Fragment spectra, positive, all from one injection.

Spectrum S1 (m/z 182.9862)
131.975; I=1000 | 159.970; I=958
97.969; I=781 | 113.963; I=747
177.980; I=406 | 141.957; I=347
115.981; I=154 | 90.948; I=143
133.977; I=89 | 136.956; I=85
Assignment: Reads as inorganic or metal-containing ion. (p = 0.80). Retention 0.5 min.

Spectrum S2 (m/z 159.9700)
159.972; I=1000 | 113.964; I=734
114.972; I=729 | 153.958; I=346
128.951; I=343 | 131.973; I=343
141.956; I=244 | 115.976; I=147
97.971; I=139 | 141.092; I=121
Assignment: Reads as inorganic or metal-containing ion. (p = 0.80). Retention 0.5 min.

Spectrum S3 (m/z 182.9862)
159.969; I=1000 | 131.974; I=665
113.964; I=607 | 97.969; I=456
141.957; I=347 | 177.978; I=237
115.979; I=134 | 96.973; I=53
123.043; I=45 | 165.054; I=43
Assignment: Reads as inorganic or metal-containing ion. (p = 0.80). Retention 0.5 min.

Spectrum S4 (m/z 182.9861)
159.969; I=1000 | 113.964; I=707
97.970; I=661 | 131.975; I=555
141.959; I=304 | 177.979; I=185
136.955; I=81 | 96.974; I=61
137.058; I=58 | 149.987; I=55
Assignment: Reads as inorganic or metal-containing ion. (p = 0.80). Retention 0.6 min.

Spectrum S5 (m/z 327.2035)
89.060; I=1000 = C4H9O2+ | 133.087; I=890 = C6H13O3+
327.205; I=355 = precursor | 285.280; I=204
177.117; I=168 | 87.046; I=155
85.099; I=131 | 150.973; I=94
164.071; I=94 | 267.031; I=85
Assignment: [M+H]+ of C14H30O8; best candidate, uncertain: heptaethylene glycol, OCCOCCOCCOCCOCCOCCOCCO. (p = 0.58). Retention 0.6 min.
Candidates for C14H30O8 [M+H]+, with the chance of each: 58% heptaethylene glycol, OCCOCCOCCOCCOCCOCCOCCO; 42% none of these

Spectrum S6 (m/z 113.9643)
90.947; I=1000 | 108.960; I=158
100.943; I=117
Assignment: Reads as iron adduct ion (FeC2H4NO+). (p = 0.96). Retention 0.6 min.

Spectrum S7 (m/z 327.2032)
89.059; I=1000 = C4H9O2+ | 133.086; I=619 = C6H13O3+
327.204; I=459 = precursor | 177.114; I=267
283.177; I=193 = C12H27O7+ (loss of C2H4O) | 87.044; I=137 = C4H7O2+
124.121; I=132 | 85.100; I=107 = C6H13+
208.885; I=99 | 322.380; I=89
Assignment: [M+H]+ of C14H30O8; best candidate, uncertain: heptaethylene glycol, OCCOCCOCCOCCOCCOCCOCCO. (p = 0.58). Retention 0.6 min.
Candidates for C14H30O8 [M+H]+, with the chance of each: 58% heptaethylene glycol, OCCOCCOCCOCCOCCOCCOCCO; 42% none of these

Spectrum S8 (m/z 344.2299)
89.059; I=1000 = C4H9O2+ (piece *CCOCCO) | 133.085; I=715 = C6H13O3+ (piece *CCOCCOCCO)
327.206; I=385 | 177.110; I=201
221.138; I=147 | 199.066; I=129
132.990; I=100 | 183.078; I=98
157.060; I=86 | 206.135; I=84
Assignment: Likely heptaethylene glycol, OCCOCCOCCOCCOCCOCCOCCO (C14H30O8, [M+NH4]+). A better scan would help confirm this. (p = 0.83). Retention 0.6 min.
Candidates for C14H30O8 [M+NH4]+, with the chance of each: 83% heptaethylene glycol, OCCOCCOCCOCCOCCOCCOCCO; 17% none of these

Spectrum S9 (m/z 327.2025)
89.060; I=1000 = C4H9O2+ | 133.087; I=927 = C6H13O3+
327.203; I=300 = precursor | 283.176; I=225 = C12H27O7+ (loss of C2H4O)
134.084; I=134 | 177.114; I=132 = C8H17O4+
90.062; I=126 | 285.272; I=124
325.200; I=87 | 135.106; I=81
Assignment: [M+H]+ of C14H30O8; best candidate, uncertain: heptaethylene glycol, OCCOCCOCCOCCOCCOCCOCCO. (p = 0.61). Retention 0.7 min.
Candidates for C14H30O8 [M+H]+, with the chance of each: 61% heptaethylene glycol, OCCOCCOCCOCCOCCOCCOCCO; 39% none of these

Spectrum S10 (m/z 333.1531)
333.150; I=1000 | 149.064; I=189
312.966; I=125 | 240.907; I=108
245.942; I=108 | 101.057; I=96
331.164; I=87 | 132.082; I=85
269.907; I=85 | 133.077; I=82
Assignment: Fragments with one fitting formula: 132.082 C9H10N+. Retention 0.8 min.

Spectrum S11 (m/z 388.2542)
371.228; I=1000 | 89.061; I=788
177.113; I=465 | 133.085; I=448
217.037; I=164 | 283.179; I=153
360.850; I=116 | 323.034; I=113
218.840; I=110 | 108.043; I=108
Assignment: Ion formula probably C16H38NO9+. A better scan would help confirm this. Retention 0.8 min.

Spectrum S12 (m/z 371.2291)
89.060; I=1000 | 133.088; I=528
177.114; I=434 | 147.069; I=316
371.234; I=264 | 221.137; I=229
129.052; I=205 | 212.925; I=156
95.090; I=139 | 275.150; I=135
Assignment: Composition C16H35O9+; not identified further. A better scan would help confirm this. Some main peaks are unassigned, so the spectrum may be mixed. Retention 0.8 min.

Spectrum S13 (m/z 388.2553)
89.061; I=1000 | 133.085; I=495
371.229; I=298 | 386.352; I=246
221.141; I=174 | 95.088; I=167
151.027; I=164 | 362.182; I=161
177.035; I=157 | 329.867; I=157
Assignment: Ion formula probably C16H38NO9+. A better scan would help confirm this. Retention 0.8 min.

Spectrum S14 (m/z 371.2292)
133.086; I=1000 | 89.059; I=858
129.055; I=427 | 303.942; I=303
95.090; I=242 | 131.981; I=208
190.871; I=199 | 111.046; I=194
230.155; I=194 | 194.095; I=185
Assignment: Composition C16H35O9+; not identified further. A better scan would help confirm this. Some main peaks are unassigned, so the spectrum may be mixed. Retention 0.8 min.

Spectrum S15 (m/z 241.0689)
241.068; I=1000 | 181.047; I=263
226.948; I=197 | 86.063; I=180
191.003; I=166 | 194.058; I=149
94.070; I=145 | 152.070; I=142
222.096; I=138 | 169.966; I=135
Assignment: Ion formula probably C9H14NaO6+. A better scan would help confirm this. Some main peaks are unassigned, so the spectrum may be mixed. Retention 1.0 min.

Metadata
Sample origin: Homo sapiens
Instrument: maXis
Sample metadata: extract: 90% ethanol; method: RP C18 LC-MS/MS positive, maXis qTOF; material: feces (swab extract)
Study: AMG 500 antibiotics 09222016
Keywords: Fecal, American Gut, antibiotic
Accession: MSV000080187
